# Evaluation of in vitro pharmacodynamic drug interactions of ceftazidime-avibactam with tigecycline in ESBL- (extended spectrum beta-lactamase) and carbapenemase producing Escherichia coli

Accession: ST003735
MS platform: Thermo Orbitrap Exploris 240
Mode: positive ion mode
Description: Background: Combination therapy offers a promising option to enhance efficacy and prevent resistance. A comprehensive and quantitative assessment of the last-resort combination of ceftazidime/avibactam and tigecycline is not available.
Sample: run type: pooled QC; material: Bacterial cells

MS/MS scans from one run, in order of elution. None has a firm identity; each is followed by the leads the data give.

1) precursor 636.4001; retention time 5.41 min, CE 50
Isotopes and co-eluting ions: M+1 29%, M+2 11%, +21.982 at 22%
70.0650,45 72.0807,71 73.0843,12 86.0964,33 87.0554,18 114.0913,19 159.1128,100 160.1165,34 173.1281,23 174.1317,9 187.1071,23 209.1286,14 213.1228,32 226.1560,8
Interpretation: By mass alone: 173.1281 C8H17N2O2+, 159.1128 C7H15N2O2+, 114.0913 C6H12NO+, 87.0554 C3H7N2O+, 86.0964 C5H12N+, 72.0807 C4H10N+, 70.0650 C4H8N+. Ranked ion formulas (unconfirmed): C37H54N3O6+ (76% of fragment height).

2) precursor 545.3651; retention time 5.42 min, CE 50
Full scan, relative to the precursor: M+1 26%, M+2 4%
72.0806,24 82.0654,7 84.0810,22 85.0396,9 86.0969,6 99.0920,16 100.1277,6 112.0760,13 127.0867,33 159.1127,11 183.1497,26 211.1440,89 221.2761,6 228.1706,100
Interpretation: By mass alone: 159.1127 C7H15N2O2+, 127.0867 C6H11N2O+, 112.0760 C6H10NO+, 99.0920 C5H11N2+, 85.0396 C3H5N2O+, 84.0810 C5H10N+, 82.0654 C5H8N+, 72.0806 C4H10N+. Ranked ion formulas (unconfirmed): C25H49N6O7+ (81% of fragment height).

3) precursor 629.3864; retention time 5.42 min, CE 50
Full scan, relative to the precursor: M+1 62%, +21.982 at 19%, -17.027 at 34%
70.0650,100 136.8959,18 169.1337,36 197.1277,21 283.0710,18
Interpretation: Best ion formula, uncertain: C29H53N6O9+. Estimated probability 0.56.
Candidates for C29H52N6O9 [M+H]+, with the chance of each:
CCC(C)C(NC(=O)C(NC(=O)C1CCCN1C(=O)C(N)C(C)O)C(C)C)C(=O)NC(C(=O)NC(CO)C(=O)O)C(C)CC (in silico): 10%
not listed: 90%
Peak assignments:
m/z 70.0650 C4H8N+
m/z 169.1337 C9H17N2O+
m/z 197.1277 C10H17N2O2+
m/z 283.0710 C15H11N2O4+

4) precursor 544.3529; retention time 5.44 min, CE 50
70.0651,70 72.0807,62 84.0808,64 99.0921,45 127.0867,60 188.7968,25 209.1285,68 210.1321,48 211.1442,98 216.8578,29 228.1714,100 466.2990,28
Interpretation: By mass alone: 127.0867 C6H11N2O+, 84.0808 C5H10N+, 72.0807 C4H10N+, 70.0651 C4H8N+. Ranked ion formulas (unconfirmed): C34H46N3O3+ (67% of fragment height).

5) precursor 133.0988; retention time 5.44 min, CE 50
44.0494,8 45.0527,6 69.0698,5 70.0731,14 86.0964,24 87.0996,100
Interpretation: By mass alone: 86.0964 C5H12N+, 44.0494 C2H6N+. The spectrum may be mixed.

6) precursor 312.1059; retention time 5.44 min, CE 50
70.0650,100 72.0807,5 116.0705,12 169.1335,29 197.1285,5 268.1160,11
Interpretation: The ion is C17H15N2O4+. What was isolated is the M+1 isotope of that ion. Estimated probability 0.97. The spectrum may be mixed.

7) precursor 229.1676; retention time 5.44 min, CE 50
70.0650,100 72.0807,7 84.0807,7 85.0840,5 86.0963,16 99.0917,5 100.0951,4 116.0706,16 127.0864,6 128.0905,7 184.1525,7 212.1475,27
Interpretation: By mass alone: 127.0864 C6H11N2O+, 116.0706 C5H10NO2+, 99.0917 C5H11N2+, 86.0963 C5H12N+, 84.0807 C5H10N+, 72.0807 C4H10N+, 70.0650 C4H8N+. The spectrum may be mixed.

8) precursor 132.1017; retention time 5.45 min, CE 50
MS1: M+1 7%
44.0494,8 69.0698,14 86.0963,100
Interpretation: Likely Leucine, CC(C)CC(N)C(=O)O or a close isomer (C6H13NO2, [M+H]+). Likely class: Carboxylic acids and derivatives. Estimated probability 0.79.
Candidates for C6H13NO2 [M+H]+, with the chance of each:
Leucine, CC(C)CC(N)C(=O)O: 41%
not listed: 59%
Peak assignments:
m/z 44.0494 C2H6N+
m/z 69.0698 C5H9+
m/z 86.0963 C5H12N+

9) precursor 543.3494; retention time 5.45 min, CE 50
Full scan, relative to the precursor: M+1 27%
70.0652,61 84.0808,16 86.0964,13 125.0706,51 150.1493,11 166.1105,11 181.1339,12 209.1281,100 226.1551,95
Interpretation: Ranked ion formulas (unconfirmed): C25H47N6O7+ (87% of fragment height). The first would be C25H46N6O7 as [M+H]+. Under C25H47N6O7+: fragment formulas: 226.1551 C11H20N3O2+, 209.1281 C11H17N2O2+, 181.1339 C10H17N2O+, 125.0706 C6H9N2O+, 86.0964 C5H12N+, 84.0808 C5H10N+, 70.0652 C4H8N+.

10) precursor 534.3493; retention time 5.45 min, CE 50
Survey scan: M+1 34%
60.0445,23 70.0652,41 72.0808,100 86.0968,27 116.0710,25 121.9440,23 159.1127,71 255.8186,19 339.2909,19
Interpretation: By mass alone: 159.1127 C7H15N2O2+, 116.0710 C5H10NO2+, 86.0968 C5H12N+, 72.0808 C4H10N+, 70.0652 C4H8N+, 60.0445 C2H6NO+.

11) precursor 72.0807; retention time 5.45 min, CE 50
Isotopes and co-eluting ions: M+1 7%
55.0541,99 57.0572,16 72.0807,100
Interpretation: The ion is C4H10N+. May be an in-source fragment. Estimated probability 1.00.
Peak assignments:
m/z 55.0541 C4H7+
m/z 72.0807 C4H10N+ (precursor)

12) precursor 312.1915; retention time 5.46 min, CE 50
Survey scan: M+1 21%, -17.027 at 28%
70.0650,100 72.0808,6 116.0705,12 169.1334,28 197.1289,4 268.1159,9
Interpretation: Tentatively Pro-Val-Pro, CC(C)C(NC(=O)C1CCCN1)C(=O)N1CCCC1C(=O)O or a related isomer (C15H25N3O4, [M+H]+). Likely class: Carboxylic acids and derivatives. Estimated probability 0.64.
Candidates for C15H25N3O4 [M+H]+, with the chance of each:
Pro-Val-Pro, CC(C)C(NC(=O)C1CCCN1)C(=O)N1CCCC1C(=O)O: 64%
Val-pro-pro, CC(C)C(N)C(=O)N1CCCC1C(=O)N1CCCC1C(=O)O: 6%
not listed: 30%
Peak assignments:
m/z 70.0650 C4H8N+
m/z 72.0808 C4H10N+
m/z 116.0705 C5H10NO2+
m/z 169.1334 C9H17N2O+
m/z 197.1289 C10H17N2O2+

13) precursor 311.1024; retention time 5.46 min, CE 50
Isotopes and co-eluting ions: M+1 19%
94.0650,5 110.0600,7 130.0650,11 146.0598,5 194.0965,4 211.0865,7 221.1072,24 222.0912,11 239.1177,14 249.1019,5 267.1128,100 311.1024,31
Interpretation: Ion C17H15N2O4+, likely [M+H]+ of C17H14N2O4; structure open. Estimated probability 0.73.
Peak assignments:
m/z 94.0650 C6H8N+
m/z 110.0600 C6H8NO+
m/z 130.0650 C9H8N+
m/z 146.0598 C9H8NO+
m/z 194.0965 C14H12N+
m/z 211.0865 C13H11N2O+
m/z 221.1072 C15H13N2+
m/z 222.0912 C15H12NO+
m/z 239.1177 C15H15N2O+
m/z 249.1019 C16H13N2O+
m/z 267.1128 C16H15N2O2+
m/z 311.1024 C17H15N2O4+ (precursor)

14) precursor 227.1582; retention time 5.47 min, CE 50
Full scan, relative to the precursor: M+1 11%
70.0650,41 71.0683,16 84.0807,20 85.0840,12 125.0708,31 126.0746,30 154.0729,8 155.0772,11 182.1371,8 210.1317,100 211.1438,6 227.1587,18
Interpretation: The ion is C11H20N3O2+. What was isolated is the M+1 isotope of that ion.

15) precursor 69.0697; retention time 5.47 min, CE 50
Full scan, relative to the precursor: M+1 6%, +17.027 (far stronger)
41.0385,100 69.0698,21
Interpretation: The ion is C5H9+. Estimated probability 0.92.
Candidates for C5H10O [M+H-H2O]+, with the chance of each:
2-methyl-3-buten-2-ol, C=CC(C)(C)O: 16%
1-methylcyclobutan-1-ol, CC1(O)CCC1: 3%
not listed: 81%
Peak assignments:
m/z 41.0385 C3H5+
m/z 69.0698 C5H9+ (precursor)

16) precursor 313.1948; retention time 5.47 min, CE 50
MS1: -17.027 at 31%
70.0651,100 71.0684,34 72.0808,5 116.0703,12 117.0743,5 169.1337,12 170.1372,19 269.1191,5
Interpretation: Tentatively Pro-Val-Pro, CC(C)C(NC(=O)C1CCCN1)C(=O)N1CCCC1C(=O)O or a related isomer (C15H25N3O4, [M+H]+). Likely class: Carboxylic acids and derivatives. What was isolated is the M+1 isotope of that ion. Estimated probability 0.59.

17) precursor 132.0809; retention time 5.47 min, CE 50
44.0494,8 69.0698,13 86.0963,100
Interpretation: Best ion formula, uncertain: C9H10N+. May be an in-source fragment. Some main peaks are unassigned, so the spectrum may be mixed. The spectrum may be mixed.

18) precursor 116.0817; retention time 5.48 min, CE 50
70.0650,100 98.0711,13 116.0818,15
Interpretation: Ion C4H10N3O+, likely [M+H]+ of C4H9N3O; structure open. The spectrum may be mixed.

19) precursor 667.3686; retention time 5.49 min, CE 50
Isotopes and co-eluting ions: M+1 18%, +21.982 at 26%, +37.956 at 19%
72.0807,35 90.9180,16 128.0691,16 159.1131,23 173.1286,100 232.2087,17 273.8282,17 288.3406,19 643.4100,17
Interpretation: By mass alone: 173.1286 C8H17N2O2+, 159.1131 C7H15N2O2+, 72.0807 C4H10N+.

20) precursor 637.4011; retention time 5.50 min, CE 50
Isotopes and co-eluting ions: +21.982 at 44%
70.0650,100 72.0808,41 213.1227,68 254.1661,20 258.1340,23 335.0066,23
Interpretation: By mass alone: 72.0808 C4H10N+, 70.0650 C4H8N+.

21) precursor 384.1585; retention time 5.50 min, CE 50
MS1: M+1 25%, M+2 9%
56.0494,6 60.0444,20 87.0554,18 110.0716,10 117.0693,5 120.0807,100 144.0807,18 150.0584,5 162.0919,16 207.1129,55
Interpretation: Likely Ser-Phe-Met, CSCCC(NC(=O)C(Cc1ccccc1)NC(=O)C(N)CO)C(=O)O or a close isomer (C17H25N3O5S, [M+H]+). Likely class: Polypeptides. Estimated probability 0.72.
Candidates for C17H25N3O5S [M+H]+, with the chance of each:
Ser-Phe-Met, CSCCC(NC(=O)C(Cc1ccccc1)NC(=O)C(N)CO)C(=O)O: 72%
Phe-Ser-Met, CSCCC(NC(=O)C(CO)NC(=O)C(N)Cc1ccccc1)C(=O)O: 7%
not listed: 21%
Peak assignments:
m/z 56.0494 C3H6N+
m/z 60.0444 C2H6NO+
m/z 87.0554 C3H7N2O+
m/z 110.0716 C5H8N3+
m/z 117.0693 C9H9+
m/z 120.0807 C8H10N+
m/z 144.0807 C10H10N+
m/z 150.0584 C5H12NO2S+
m/z 162.0919 C10H12NO+
m/z 207.1129 C11H15N2O2+

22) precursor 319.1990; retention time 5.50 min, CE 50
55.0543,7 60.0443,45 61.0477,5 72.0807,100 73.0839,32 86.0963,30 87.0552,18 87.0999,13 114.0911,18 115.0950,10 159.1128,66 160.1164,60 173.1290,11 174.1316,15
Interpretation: By mass alone: 159.1128 C7H15N2O2+, 114.0911 C6H12NO+, 87.0552 C3H7N2O+, 86.0963 C5H12N+, 72.0807 C4H10N+, 60.0443 C2H6NO+, 55.0543 C4H7+. The spectrum may be mixed.

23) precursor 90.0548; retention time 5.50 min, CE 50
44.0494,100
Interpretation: The ion is C3H8NO2+. Likely class: Carboxylic acids and derivatives. May be an in-source fragment. Estimated probability 1.00.
Peak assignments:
m/z 44.0494 C2H6N+

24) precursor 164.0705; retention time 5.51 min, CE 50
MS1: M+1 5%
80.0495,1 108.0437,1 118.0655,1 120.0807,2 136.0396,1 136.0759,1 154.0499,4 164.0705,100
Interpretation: The ion is C9H10NO2+. Likely class: Pyridines and derivatives. Estimated probability 1.00.
Candidates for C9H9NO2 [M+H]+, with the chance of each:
2-cyclopropylpyridine-4-carboxylic acid, O=C(O)c1ccnc(C2CC2)c1: 19%
not listed: 81%
Peak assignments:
m/z 80.0495 C5H6N+
m/z 108.0437 C6H6NO+
m/z 118.0655 C8H8N+
m/z 120.0807 C8H10N+
m/z 136.0396 C7H6NO2+
m/z 136.0759 C8H10NO+
m/z 164.0705 C9H10NO2+ (precursor)

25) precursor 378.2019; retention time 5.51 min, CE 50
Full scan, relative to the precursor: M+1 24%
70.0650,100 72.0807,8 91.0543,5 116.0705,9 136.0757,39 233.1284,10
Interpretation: Tentatively Pro-Tyr-Val, CC(C)C(NC(=O)C(Cc1ccc(O)cc1)NC(=O)C1CCCN1)C(=O)O or a related isomer (C19H27N3O5, [M+H]+). Estimated probability 0.52.
Candidates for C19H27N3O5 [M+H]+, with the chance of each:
Pro-Tyr-Val, CC(C)C(NC(=O)C(Cc1ccc(O)cc1)NC(=O)C1CCCN1)C(=O)O: 20%
Val-Tyr-Pro, CC(C)C(N)C(=O)NC(Cc1ccc(O)cc1)C(=O)N1CCCC1C(=O)O: 7%
Tyr-Val-Pro, CC(C)C(NC(=O)C(N)Cc1ccc(O)cc1)C(=O)N1CCCC1C(=O)O: 6%
not listed: 67%
Peak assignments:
m/z 70.0650 C4H8N+
m/z 72.0807 C4H10N+
m/z 91.0543 C7H7+
m/z 116.0705 C5H10NO2+
m/z 136.0757 C8H10NO+
m/z 233.1284 C13H17N2O2+

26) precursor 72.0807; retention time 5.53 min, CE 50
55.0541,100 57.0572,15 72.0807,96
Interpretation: The ion is C4H10N+. May be an in-source fragment. Estimated probability 1.00.
Peak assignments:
m/z 55.0541 C4H7+
m/z 72.0807 C4H10N+ (precursor)

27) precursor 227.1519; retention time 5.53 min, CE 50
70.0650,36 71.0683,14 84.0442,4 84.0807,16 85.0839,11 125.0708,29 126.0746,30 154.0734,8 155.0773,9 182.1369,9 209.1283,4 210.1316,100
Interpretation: By mass alone: 125.0708 C6H9N2O+, 84.0807 C5H10N+, 70.0650 C4H8N+. The spectrum may be mixed.

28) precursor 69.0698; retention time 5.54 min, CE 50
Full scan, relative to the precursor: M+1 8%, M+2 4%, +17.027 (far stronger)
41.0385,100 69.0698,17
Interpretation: Best ion formula, uncertain: C5H9+. Estimated probability 0.88.
Candidates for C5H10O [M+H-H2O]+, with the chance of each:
2-methyl-3-buten-2-ol, C=CC(C)(C)O: 11%
PRENOL, CC(C)=CCO: 4%
not listed: 85%
Peak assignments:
m/z 41.0385 C3H5+
m/z 69.0698 C5H9+ (precursor)

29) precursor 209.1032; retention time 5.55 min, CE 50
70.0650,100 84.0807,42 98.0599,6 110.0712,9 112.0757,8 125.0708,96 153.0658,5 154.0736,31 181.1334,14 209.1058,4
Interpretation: Best ion formula, uncertain: C9H13N4O2+. Estimated probability 0.65. The spectrum may be mixed.
Peak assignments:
m/z 70.0650 C4H8N+
m/z 84.0807 C5H10N+
m/z 98.0599 C5H8NO+
m/z 110.0712 C5H8N3+
m/z 112.0757 C6H10NO+
m/z 125.0708 C6H9N2O+
m/z 153.0658 C7H9N2O2+
m/z 154.0736 C7H10N2O2+•
